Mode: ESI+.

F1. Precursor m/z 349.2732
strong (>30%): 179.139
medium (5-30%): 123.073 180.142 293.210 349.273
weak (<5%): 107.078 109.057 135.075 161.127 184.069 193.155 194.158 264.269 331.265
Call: Ion formula C22H37O3+; adduct and structure open. This scan alone may not settle the call. Much of the strong signal is not assigned to this ion. RT 7.3 min.

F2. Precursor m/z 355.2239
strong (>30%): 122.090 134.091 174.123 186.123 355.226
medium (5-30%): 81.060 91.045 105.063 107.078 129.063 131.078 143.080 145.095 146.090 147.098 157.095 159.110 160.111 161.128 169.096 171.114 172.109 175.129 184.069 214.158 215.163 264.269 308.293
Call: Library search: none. No formula scored well. By mass alone: 160.111 C11H14N+. RT 7.3 min.

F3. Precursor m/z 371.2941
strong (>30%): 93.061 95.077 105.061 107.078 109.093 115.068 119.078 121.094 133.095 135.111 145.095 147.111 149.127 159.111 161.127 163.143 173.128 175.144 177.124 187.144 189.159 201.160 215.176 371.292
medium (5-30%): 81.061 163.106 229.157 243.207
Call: Best ion formula, uncertain: C25H39O2+. Much of the strong signal is not assigned to this ion. RT 7.2 min.

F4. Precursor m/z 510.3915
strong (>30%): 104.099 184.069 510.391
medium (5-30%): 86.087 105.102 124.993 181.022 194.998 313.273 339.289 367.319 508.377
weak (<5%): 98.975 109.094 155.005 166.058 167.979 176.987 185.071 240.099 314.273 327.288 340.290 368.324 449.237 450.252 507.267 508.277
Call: Ion formula C26H57NO6P+; adduct and structure open. Much of the strong signal is not assigned to this ion. RT 7.4 min.

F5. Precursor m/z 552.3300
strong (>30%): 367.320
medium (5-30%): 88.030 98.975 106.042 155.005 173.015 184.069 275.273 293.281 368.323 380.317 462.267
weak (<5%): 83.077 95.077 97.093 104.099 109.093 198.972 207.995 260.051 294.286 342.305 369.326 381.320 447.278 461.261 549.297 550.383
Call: Ion formula C26H51NO9P+; adduct and structure open. RT 7.5 min.

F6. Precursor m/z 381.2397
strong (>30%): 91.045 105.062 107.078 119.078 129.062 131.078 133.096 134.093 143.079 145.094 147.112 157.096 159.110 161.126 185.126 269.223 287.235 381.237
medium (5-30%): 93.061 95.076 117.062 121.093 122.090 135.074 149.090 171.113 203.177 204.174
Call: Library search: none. No formula scored well. By mass alone: 157.096 C7H13N2O2+, 147.112 C6H15N2O2+. RT 7.6 min.

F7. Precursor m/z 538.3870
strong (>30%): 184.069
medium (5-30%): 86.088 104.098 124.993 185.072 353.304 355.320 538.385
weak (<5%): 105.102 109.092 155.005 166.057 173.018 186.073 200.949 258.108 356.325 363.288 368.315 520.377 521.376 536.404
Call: Ion formula C27H57NO7P+; adduct and structure open. This scan alone may not settle the call. RT 7.5 min.

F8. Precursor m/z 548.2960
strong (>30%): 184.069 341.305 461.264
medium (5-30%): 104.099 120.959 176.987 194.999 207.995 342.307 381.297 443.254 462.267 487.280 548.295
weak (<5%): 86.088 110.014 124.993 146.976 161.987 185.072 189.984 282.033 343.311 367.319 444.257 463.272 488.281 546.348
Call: Tentatively the lipid LPS 18:0 (C24H48NO9P, [M+Na]+). RT 7.3 min.

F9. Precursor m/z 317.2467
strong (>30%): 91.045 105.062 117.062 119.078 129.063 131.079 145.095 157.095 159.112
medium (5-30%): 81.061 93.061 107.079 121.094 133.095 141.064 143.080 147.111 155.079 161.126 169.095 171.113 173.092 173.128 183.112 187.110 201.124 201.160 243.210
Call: Best ion formula, uncertain: C21H33O2+. This scan alone may not settle the call. Much of the strong signal is not assigned to this ion. RT 7.6 min.

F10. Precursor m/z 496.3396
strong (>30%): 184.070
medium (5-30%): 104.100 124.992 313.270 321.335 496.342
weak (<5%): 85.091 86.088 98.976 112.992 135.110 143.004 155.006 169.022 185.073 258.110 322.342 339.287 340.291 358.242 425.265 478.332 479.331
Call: Ion formula C24H51NO7P+; adduct and structure open. This scan alone may not settle the call. RT 7.6 min.

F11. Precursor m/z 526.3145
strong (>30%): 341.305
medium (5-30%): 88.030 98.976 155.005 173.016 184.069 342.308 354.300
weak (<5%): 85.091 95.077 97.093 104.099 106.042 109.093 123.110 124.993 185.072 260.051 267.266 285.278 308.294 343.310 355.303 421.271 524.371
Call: Ion formula C24H49NO9P+; adduct and structure open. RT 7.3 min.

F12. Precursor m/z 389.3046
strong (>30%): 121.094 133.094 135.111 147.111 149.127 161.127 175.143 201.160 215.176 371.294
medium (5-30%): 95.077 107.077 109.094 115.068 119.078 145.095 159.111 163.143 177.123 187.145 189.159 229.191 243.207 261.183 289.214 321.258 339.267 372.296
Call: Ion formula C25H41O3+; adduct and structure open. Much of the strong signal is not assigned to this ion. RT 7.2 min.

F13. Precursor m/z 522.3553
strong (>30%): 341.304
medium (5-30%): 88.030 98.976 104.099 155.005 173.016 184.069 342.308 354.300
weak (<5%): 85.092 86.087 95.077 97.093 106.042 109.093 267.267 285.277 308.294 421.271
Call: Ion formula C26H53NO7P+; adduct and structure open. RT 7.4 min.

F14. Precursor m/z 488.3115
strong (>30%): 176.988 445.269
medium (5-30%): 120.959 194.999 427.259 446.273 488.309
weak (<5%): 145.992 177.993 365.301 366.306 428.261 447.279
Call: Ion formula C23H48NNaO6P+; adduct and structure open. This scan alone may not settle the call. RT 7.2 min.

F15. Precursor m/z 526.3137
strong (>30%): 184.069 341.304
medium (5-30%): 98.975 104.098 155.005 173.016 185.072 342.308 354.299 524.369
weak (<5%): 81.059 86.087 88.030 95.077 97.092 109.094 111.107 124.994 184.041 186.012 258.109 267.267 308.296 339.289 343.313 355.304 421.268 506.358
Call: Ion formula C24H49NO9P+; adduct and structure open. This scan alone may not settle the call. RT 7.8 min.

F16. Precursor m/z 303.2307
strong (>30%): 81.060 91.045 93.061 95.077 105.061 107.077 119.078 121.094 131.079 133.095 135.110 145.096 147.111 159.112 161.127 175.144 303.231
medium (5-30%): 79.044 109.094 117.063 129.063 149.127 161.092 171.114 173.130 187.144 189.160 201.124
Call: Ion formula C20H31O2+; adduct and structure open. Possibly formed in the source. Much of the strong signal is not assigned to this ion. RT 7.7 min.

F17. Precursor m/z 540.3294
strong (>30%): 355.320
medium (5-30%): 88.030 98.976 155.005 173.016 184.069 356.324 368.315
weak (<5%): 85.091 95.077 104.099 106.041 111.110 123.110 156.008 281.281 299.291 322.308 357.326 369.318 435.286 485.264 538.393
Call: Ion formula C25H51NO9P+; adduct and structure open. RT 7.7 min.

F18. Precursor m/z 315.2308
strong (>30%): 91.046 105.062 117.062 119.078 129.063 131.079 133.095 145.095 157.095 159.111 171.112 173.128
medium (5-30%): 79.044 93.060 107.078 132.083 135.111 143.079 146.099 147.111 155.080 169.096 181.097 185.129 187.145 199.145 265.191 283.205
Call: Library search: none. No formula scored well. RT 7.3 min.

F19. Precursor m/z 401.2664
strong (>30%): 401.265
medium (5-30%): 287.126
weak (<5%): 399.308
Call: Best ion formula, uncertain: C23H38NaO4+. This scan alone may not settle the call. RT 7.7 min.

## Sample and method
Organism or sample type: Kyphosus vaigiensis
Acquired on: maXis
Preparation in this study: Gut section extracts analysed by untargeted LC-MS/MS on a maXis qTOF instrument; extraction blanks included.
Material: stomach
Setting: farmed
Treatment: Gracilaria diet
Title: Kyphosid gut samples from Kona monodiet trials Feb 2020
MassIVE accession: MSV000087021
